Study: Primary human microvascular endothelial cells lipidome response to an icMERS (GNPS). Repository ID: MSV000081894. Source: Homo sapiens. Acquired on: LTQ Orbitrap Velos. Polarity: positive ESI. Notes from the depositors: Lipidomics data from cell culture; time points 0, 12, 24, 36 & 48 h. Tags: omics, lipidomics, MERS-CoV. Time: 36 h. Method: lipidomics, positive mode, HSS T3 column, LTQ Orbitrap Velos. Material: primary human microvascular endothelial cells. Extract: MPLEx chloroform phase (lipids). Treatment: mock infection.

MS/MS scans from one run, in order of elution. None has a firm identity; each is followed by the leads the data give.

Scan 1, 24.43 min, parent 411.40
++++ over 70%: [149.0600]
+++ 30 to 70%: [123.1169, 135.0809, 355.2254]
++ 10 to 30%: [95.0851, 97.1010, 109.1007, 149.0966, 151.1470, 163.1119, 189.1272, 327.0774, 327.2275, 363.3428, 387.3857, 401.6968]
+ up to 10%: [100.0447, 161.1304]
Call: Small ions: 149.0966 C10H13O+, 135.0809 C9H11O+, 123.1169 C9H15+, 109.1007 C8H13+, 97.1010 C7H13+, 95.0851 C7H11+. No confident formula. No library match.

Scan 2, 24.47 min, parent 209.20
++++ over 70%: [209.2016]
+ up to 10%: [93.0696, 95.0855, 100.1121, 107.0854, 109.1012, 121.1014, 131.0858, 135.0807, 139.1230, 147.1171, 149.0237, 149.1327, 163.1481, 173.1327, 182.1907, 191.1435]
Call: Small ions: 163.1481 C12H19+, 149.1327 C11H17+, 139.1230 C8H15N2+, 121.1014 C9H13+, 109.1012 C8H13+, 107.0854 C8H11+, 100.1121 C6H14N+, 95.0855 C7H11+, 93.0696 C7H9+. No confident formula. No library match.

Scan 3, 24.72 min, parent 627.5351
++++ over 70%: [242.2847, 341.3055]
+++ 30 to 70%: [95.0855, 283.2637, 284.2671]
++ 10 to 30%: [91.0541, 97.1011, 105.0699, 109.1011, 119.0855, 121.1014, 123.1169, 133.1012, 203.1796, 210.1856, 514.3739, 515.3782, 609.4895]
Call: Small ions: 133.1012 C10H13+, 123.1169 C9H15+, 121.1014 C9H13+, 119.0855 C9H11+, 109.1011 C8H13+, 105.0699 C8H9+, 97.1011 C7H13+, 95.0855 C7H11+, 91.0541 C7H7+. No confident formula. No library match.

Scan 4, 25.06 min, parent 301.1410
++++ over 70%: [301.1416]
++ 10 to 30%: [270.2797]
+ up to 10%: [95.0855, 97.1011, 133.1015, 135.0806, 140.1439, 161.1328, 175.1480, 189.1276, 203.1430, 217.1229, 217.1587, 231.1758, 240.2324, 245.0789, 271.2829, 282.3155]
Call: Small ions: 161.1328 C12H17+, 140.1439 C9H18N+, 135.0806 C9H11O+, 133.1015 C10H13+, 97.1011 C7H13+, 95.0855 C7H11+. No confident formula. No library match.

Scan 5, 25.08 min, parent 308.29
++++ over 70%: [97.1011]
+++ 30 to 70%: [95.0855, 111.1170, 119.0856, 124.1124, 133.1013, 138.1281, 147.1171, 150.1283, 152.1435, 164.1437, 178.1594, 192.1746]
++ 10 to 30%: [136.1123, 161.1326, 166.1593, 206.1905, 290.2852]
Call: Small ions: 97.1011 C7H13+, 95.0855 C7H11+. No confident formula. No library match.

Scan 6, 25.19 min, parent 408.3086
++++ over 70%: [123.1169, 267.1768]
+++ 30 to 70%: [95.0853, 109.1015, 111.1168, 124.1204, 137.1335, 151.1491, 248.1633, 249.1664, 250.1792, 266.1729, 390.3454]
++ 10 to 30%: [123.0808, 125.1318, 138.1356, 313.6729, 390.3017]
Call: Small ions: 151.1491 C11H19+, 137.1335 C10H17+, 125.1318 C9H17+, 123.1169 C9H15+, 123.0808 C8H11O+, 111.1168 C8H15+, 109.1015 C8H13+, 95.0853 C7H11+. No confident formula. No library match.

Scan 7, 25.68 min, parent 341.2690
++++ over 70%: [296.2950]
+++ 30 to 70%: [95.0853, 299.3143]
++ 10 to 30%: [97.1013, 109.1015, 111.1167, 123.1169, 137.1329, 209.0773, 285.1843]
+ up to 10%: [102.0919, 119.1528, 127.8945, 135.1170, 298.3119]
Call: Small ions: 137.1329 C10H17+, 135.1170 C10H15+, 123.1169 C9H15+, 111.1167 C8H15+, 109.1015 C8H13+, 102.0919 C5H12NO+, 97.1013 C7H13+, 95.0853 C7H11+. No confident formula. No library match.

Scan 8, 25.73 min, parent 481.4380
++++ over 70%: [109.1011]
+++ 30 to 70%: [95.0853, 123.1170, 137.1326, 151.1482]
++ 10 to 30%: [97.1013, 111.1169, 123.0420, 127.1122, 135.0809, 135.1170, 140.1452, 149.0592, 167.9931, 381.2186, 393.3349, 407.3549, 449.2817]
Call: Small ions: 151.1482 C11H19+, 137.1326 C10H17+, 135.1170 C10H15+, 135.0809 C9H11O+, 127.1122 C8H15O+, 123.1170 C9H15+, 111.1169 C8H15+, 109.1011 C8H13+, 97.1013 C7H13+, 95.0853 C7H11+. No confident formula. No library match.

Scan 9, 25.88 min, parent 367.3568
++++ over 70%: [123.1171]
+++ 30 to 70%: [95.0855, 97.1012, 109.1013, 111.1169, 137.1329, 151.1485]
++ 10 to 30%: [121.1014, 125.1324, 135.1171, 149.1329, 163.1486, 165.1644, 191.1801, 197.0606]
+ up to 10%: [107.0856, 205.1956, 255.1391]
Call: Small ions: 165.1644 C12H21+, 163.1486 C12H19+, 151.1485 C11H19+, 149.1329 C11H17+, 137.1329 C10H17+, 135.1171 C10H15+, 125.1324 C9H17+, 123.1171 C9H15+, 121.1014 C9H13+, 111.1169 C8H15+, 109.1013 C8H13+, 107.0856 C8H11+, 97.1012 C7H13+, 95.0855 C7H11+. No confident formula. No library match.

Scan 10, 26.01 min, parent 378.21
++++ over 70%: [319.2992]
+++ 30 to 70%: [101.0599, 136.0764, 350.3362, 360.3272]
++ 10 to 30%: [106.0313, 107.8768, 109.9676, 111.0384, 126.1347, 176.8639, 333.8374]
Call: Small ions: 136.0764 C8H10NO+, 101.0599 C5H9O2+. No confident formula. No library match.

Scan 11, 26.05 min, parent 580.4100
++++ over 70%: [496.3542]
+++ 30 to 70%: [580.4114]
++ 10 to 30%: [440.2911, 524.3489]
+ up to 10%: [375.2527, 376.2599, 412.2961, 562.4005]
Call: No confident formula. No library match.

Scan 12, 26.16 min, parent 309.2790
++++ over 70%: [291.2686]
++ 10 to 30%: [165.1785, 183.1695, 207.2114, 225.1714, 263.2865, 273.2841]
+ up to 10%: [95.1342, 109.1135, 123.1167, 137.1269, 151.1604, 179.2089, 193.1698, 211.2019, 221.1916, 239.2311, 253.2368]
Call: Small ions: 123.1167 C9H15+. No confident formula. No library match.

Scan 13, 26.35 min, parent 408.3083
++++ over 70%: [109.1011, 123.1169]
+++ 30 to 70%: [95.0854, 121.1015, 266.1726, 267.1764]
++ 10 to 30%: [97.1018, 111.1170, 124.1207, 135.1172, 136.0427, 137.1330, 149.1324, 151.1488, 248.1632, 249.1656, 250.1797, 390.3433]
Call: Small ions: 151.1488 C11H19+, 149.1324 C11H17+, 137.1330 C10H17+, 135.1172 C10H15+, 123.1169 C9H15+, 121.1015 C9H13+, 111.1170 C8H15+, 109.1011 C8H13+, 97.1018 C7H13+, 95.0854 C7H11+. No confident formula. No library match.

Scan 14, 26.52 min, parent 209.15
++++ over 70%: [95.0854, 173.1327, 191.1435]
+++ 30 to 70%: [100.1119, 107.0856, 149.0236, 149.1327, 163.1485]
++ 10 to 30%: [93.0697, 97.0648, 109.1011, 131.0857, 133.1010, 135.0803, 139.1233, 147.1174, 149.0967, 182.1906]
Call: Small ions: 100.1119 C6H14N+. No confident formula. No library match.

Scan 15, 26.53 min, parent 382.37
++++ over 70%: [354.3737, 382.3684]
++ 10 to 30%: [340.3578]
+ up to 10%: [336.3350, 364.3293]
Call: No confident formula. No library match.

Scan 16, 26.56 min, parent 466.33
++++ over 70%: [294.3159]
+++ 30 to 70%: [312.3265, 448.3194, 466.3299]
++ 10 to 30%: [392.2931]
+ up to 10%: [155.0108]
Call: No confident formula. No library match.

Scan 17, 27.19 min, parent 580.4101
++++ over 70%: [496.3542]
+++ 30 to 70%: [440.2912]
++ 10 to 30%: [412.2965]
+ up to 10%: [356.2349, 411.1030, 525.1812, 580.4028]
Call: No confident formula. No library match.

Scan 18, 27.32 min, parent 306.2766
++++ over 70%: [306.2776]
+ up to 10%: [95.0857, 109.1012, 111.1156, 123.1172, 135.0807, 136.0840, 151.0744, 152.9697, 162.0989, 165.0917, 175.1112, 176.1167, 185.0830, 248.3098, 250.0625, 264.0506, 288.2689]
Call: Small ions: 95.0857 C7H11+. No confident formula. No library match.

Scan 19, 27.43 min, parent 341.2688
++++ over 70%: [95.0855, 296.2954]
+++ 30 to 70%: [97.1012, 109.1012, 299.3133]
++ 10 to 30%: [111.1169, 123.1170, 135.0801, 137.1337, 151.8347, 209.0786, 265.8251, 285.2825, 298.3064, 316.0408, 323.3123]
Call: Small ions: 123.1170 C9H15+, 111.1169 C8H15+, 109.1012 C8H13+, 97.1012 C7H13+, 95.0855 C7H11+. No confident formula. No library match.

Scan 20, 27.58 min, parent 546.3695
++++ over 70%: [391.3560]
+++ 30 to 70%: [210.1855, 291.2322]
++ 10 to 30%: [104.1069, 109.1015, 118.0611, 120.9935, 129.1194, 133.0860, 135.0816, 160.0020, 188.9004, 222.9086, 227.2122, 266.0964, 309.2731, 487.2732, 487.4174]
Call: Small ions: 109.1015 C8H13+, 104.1069 C5H14NO+. No confident formula. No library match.

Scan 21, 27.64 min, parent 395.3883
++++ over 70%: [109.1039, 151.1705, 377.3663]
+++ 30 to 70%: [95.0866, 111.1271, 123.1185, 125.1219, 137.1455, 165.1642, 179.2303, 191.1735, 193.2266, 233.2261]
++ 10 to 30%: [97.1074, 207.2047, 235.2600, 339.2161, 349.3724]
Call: Small ions: 165.1642 C12H21+. No confident formula. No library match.

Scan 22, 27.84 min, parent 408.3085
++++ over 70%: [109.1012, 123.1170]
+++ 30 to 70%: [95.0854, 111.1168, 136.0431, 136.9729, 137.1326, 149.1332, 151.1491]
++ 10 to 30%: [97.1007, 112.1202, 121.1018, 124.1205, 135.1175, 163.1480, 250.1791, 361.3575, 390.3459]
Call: Small ions: 163.1480 C12H19+, 151.1491 C11H19+, 149.1332 C11H17+, 137.1326 C10H17+, 135.1175 C10H15+, 123.1170 C9H15+, 121.1018 C9H13+, 111.1168 C8H15+, 109.1012 C8H13+, 97.1007 C7H13+, 95.0854 C7H11+. No confident formula. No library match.

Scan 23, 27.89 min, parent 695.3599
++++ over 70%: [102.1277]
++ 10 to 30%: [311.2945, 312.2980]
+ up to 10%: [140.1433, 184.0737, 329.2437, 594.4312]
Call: Small ions: 102.1277 C6H16N+. No confident formula. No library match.

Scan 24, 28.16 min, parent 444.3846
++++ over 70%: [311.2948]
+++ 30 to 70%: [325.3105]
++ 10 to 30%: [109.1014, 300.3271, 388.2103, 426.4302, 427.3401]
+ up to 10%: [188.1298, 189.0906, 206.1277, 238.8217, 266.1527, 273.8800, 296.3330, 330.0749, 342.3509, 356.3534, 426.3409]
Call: Small ions: 109.1014 C8H13+. No confident formula. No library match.

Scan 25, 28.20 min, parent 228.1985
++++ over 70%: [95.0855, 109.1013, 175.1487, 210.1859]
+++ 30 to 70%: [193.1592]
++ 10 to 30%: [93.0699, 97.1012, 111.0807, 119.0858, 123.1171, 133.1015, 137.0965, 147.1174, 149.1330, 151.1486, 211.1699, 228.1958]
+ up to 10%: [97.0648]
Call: No confident formula. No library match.
